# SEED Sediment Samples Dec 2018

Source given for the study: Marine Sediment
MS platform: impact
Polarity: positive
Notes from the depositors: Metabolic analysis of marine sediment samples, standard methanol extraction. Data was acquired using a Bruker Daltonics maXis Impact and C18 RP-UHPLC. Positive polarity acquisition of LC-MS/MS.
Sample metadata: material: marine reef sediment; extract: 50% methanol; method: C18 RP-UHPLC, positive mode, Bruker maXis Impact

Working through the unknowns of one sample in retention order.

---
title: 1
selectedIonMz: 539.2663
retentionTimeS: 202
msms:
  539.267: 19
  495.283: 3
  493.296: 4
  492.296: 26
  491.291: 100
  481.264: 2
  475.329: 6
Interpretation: Ion formula probably C34H41ClNaO2+. This scan alone may not settle the call.
Peak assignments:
  491.291 = C33H40NaO2+ (loss of CHCl)
  539.267 = precursor

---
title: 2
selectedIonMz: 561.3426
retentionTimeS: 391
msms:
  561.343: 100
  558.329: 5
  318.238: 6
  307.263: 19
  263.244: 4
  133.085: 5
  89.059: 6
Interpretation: Ion formula probably C32H49O8+.
Peak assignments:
  307.263 = C20H35O2+
  561.343 = precursor

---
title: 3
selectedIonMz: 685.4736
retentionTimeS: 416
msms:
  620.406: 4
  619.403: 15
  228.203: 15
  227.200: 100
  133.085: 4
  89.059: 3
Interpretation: Likely CCCCCCCCCCCC(=O)OCCOCCOCCOCCOCCOCCOCCOCCOCCOCCOCCO or a close isomer (C34H68O13, [M+H]+).
Candidates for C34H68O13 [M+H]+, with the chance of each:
  CCCCCCCCCCCC(=O)OCCOCCOCCOCCOCCOCCOCCOCCOCCOCCOCCO (0.73)
  not listed (0.27)
Peak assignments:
  133.085 = C6H13O3+
  227.200 = C14H27O2+
  619.403 = C32H59O11+ (loss of C2H10O2)

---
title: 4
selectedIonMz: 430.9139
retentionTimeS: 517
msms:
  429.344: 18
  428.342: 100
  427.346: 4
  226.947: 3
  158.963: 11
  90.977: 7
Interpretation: Probably not a sample metabolite as such: salt cluster ion, C6H6O12Na7+.
